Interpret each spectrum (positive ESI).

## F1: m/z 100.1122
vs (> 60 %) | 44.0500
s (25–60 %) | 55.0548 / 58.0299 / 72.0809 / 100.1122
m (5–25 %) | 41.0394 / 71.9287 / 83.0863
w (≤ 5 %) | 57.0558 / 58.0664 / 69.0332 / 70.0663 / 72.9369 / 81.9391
Best ion formula, uncertain: C6H14N+. The call may need more than this one scan.
Structure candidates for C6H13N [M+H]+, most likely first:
  CC1CCCCN1, p=0.09
  Cyclohexylamine, NC1CCCCC1, p=0.05
  none of these, p=0.86
Peak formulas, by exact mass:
  m/z 100.1122 C6H14N+ (precursor)
  m/z 83.0863 C6H11+ loss of NH3
  m/z 72.0809 C4H10N+ loss of C2H4
  m/z 55.0548 C4H7+ loss of C2H7N
  m/z 44.0500 C2H6N+ loss of C4H8
  m/z 41.0394 C3H5+ loss of C3H9N

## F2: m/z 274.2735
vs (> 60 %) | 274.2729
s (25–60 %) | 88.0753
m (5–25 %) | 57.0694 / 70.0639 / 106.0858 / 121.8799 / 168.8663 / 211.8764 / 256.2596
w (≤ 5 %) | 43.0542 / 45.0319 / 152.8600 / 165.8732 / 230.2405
Ion C16H36NO2+, likely [M+H]+ of C16H35NO2; structure open.

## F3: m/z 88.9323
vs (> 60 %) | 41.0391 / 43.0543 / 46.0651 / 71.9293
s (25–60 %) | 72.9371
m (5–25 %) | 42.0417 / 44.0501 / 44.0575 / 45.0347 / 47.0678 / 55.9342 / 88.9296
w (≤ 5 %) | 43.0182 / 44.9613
Probably not a sample metabolite as such: iron adduct ion, FeHO2+.

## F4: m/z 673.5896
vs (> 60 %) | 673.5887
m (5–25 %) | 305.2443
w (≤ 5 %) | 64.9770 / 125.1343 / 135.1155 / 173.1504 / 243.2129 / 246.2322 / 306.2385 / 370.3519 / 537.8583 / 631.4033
A weak lead: CE 18:1, C45H78O2, [M+Na]+.
Peak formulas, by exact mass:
  m/z 673.5887 C45H78NaO2+ (precursor)
  m/z 305.2443 C18H34NaO2+

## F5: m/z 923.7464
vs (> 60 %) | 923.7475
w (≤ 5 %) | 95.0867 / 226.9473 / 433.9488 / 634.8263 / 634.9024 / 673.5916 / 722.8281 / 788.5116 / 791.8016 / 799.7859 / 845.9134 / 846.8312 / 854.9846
Best ion formula, uncertain: C57H104KO6+.

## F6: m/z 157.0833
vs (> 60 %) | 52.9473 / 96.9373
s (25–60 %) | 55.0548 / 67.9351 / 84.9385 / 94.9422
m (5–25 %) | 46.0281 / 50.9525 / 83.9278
Likely inorganic or metal-containing ion.

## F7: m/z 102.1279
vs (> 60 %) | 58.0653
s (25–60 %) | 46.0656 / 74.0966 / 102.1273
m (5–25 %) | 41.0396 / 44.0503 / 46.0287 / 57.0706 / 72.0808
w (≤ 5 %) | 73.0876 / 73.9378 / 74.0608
[M+H]+ of C6H15N, probably Triethylamine, CCN(CC)CC. Class: Organonitrogen compounds.
Structure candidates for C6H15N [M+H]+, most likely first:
  Triethylamine, CCN(CC)CC, p=0.80
  none of these, p=0.20
Peak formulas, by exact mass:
  m/z 102.1273 C6H16N+ (precursor)
  m/z 74.0966 C4H12N+ loss of C2H4
  m/z 72.0808 C4H10N+ loss of C2H6
  m/z 58.0653 C3H8N+ loss of C3H8
  m/z 57.0706 C4H9+ loss of C2H7N
  m/z 46.0656 C2H8N+ loss of C4H8
  m/z 44.0503 C2H6N+ loss of C4H10

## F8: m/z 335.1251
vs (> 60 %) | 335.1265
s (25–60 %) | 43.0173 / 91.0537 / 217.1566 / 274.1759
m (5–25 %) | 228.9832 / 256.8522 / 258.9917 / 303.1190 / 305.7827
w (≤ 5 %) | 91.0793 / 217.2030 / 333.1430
Fragments with one fitting formula: 91.0537 C7H7+, 43.0173 C2H3O+.

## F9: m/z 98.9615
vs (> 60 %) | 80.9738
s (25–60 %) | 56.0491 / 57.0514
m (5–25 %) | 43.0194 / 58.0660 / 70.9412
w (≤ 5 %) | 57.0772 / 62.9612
Likely inorganic or metal-containing ion.

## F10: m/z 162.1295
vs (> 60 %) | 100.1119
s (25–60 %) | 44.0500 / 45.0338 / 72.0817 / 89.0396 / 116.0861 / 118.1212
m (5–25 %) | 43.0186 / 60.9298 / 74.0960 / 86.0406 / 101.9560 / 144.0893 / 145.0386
Fragments with one fitting formula: 100.1119 C6H14N+, 74.0960 C4H12N+, 44.0500 C2H6N+.

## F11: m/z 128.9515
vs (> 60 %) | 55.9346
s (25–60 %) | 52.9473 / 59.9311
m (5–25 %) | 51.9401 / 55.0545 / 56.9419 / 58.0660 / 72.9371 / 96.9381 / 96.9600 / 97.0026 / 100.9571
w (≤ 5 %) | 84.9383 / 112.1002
Likely inorganic or metal-containing ion.

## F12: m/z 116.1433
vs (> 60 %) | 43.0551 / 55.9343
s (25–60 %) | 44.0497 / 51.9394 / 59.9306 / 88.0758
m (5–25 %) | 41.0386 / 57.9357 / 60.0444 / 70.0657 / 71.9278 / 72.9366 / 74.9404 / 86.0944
Best ion formula, uncertain: C7H18N+. The call may need more than this one scan. Some main peaks are unassigned, so the spectrum may be mixed.

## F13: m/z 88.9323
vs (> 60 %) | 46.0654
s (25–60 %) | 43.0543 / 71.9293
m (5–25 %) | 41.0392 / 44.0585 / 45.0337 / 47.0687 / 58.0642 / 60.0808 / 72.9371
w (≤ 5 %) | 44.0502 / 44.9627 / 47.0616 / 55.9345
Probably not a sample metabolite as such: iron adduct ion, FeHO2+.

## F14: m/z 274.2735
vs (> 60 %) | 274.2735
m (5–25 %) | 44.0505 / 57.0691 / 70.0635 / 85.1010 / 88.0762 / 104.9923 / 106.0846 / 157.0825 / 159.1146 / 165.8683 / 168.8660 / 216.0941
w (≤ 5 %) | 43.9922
Best ion formula, uncertain: C16H36NO2+.

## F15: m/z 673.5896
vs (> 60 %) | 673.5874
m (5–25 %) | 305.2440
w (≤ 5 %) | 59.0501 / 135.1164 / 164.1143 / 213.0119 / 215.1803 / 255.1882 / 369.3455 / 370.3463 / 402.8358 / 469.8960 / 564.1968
A weak lead: CE 18:1, C45H78O2, [M+Na]+.
Peak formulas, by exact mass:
  m/z 673.5874 C45H78NaO2+ (precursor)
  m/z 305.2440 C18H34NaO2+
  m/z 135.1164 C10H15+

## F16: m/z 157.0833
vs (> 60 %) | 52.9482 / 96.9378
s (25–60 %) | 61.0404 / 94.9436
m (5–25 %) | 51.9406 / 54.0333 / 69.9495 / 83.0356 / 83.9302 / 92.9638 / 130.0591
Likely inorganic or metal-containing ion.

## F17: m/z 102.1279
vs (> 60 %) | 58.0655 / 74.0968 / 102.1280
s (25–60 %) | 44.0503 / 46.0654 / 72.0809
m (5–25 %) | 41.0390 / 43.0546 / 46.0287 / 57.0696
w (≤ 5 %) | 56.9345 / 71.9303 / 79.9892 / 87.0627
[M+H]+ of C6H15N, probably Triethylamine, CCN(CC)CC. Class: Organonitrogen compounds.
Structure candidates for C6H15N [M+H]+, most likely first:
  Triethylamine, CCN(CC)CC, p=0.80
  none of these, p=0.20
Peak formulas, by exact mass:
  m/z 102.1280 C6H16N+ (precursor)
  m/z 74.0968 C4H12N+ loss of C2H4
  m/z 72.0809 C4H10N+ loss of C2H6
  m/z 58.0655 C3H8N+ loss of C3H8
  m/z 57.0696 C4H9+ loss of C2H7N
  m/z 46.0654 C2H8N+ loss of C4H8
  m/z 44.0503 C2H6N+ loss of C4H10
  m/z 43.0546 C3H7+ loss of C3H9N
  m/z 41.0390 C3H5+ loss of C3H11N

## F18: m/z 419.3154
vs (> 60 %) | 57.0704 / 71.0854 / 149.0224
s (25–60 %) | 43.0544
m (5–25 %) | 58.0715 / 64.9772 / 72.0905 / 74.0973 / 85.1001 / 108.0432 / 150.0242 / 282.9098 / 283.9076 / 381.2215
Best ion formula, uncertain: C26H43O4+. The call may need more than this one scan.
Peak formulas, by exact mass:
  m/z 149.0224 C8H5O3+
  m/z 85.1001 C6H13+
  m/z 71.0854 C5H11+
  m/z 57.0704 C4H9+
  m/z 43.0544 C3H7+

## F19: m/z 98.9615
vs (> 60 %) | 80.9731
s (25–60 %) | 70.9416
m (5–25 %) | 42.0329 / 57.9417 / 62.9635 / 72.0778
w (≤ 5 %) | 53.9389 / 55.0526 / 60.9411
Likely inorganic or metal-containing ion.

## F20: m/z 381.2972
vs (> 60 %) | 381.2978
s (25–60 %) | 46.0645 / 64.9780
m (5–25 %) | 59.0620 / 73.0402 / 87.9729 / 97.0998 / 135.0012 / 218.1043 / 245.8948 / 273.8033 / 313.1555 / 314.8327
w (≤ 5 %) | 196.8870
Fragments with one fitting formula: 73.0402 C2H5N2O+, 46.0645 C2H8N+.

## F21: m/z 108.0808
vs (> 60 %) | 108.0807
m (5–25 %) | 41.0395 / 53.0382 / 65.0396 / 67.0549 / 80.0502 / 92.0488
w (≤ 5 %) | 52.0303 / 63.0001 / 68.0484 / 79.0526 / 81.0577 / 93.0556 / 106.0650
Best ion formula, uncertain: C7H10N+. The call may need more than this one scan.
Peak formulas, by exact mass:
  m/z 108.0807 C7H10N+ (precursor)
  m/z 92.0488 C6H6N+ loss of CH4
  m/z 80.0502 C5H6N+ loss of C2H4
  m/z 68.0484 C4H6N+ loss of C3H4
  m/z 67.0549 C5H7+ loss of C2H3N
  m/z 53.0382 C4H5+ loss of C3H5N

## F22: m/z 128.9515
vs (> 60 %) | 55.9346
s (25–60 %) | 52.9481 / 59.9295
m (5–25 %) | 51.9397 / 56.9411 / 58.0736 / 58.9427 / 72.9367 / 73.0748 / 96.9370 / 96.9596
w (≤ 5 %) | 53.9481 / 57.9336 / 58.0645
Likely inorganic or metal-containing ion.

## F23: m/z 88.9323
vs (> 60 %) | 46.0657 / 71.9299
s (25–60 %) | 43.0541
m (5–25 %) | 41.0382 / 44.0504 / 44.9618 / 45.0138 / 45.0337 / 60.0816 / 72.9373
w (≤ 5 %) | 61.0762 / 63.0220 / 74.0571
Probably not a sample metabolite as such: iron adduct ion, FeHO2+.

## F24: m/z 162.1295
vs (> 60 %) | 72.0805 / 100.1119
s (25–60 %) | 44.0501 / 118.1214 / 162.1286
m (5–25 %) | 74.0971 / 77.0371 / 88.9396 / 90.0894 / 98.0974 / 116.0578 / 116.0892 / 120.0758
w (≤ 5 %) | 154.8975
Fragments with one fitting formula: 100.1119 C6H14N+, 72.0805 C4H10N+, 44.0501 C2H6N+.

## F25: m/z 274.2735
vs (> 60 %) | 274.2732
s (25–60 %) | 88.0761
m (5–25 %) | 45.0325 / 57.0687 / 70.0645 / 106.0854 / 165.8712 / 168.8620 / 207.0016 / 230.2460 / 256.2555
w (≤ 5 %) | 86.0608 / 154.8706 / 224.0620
Composition C16H36NO2+; not identified further.
Structure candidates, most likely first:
  Palmitic acid, CCCCCCCCCCCCCCCC(=O)O as [M+NH4]+, p=0.30
  Lauryldiethanolamine, CCCCCCCCCCCCN(CCO)CCO as [M+H]+, p=0.23
  none of these, p=0.47
Peak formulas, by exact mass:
  m/z 274.2732 C16H36NO2+ (precursor)
  m/z 106.0854 C4H12NO2+
  m/z 88.0761 C4H10NO+
  m/z 86.0608 C4H8NO+
  m/z 70.0645 C4H8N+
  m/z 45.0325 C2H5O+

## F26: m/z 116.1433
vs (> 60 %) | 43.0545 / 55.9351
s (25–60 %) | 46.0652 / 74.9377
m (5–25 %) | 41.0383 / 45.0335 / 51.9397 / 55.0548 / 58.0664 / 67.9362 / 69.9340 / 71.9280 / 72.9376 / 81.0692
Ion C7H18N+, likely [M+H]+ of C7H17N; structure open. Some main peaks are unassigned, so the spectrum may be mixed.

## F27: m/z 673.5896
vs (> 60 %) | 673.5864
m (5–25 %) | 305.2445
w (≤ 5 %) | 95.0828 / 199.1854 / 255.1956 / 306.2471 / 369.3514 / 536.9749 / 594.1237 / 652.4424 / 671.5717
A weak lead: CE 18:1, C45H78O2, [M+Na]+.
Peak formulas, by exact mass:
  m/z 673.5864 C45H78NaO2+ (precursor)
  m/z 369.3514 C27H45+
  m/z 305.2445 C18H34NaO2+

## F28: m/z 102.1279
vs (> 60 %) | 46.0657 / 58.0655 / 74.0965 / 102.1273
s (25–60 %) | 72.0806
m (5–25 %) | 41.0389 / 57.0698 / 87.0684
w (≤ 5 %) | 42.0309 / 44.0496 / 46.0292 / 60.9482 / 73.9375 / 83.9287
[M+H]+ of C6H15N, probably Triethylamine, CCN(CC)CC. Class: Organonitrogen compounds.
Structure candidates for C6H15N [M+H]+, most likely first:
  Triethylamine, CCN(CC)CC, p=0.80
  none of these, p=0.20
Peak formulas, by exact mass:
  m/z 102.1273 C6H16N+ (precursor)
  m/z 74.0965 C4H12N+ loss of C2H4
  m/z 72.0806 C4H10N+ loss of C2H6
  m/z 58.0655 C3H8N+ loss of C3H8
  m/z 57.0698 C4H9+ loss of C2H7N
  m/z 46.0657 C2H8N+ loss of C4H8
  m/z 41.0389 C3H5+ loss of C3H11N

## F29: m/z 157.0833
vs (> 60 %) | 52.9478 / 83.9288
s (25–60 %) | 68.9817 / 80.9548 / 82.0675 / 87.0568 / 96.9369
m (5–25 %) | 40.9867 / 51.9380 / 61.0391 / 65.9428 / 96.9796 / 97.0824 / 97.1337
Likely inorganic or metal-containing ion. This scan alone may not settle the call.

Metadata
Organism or sample type: Homo sapiens
Mass spectrometer: 6545 Q-TOF LC/MS
Data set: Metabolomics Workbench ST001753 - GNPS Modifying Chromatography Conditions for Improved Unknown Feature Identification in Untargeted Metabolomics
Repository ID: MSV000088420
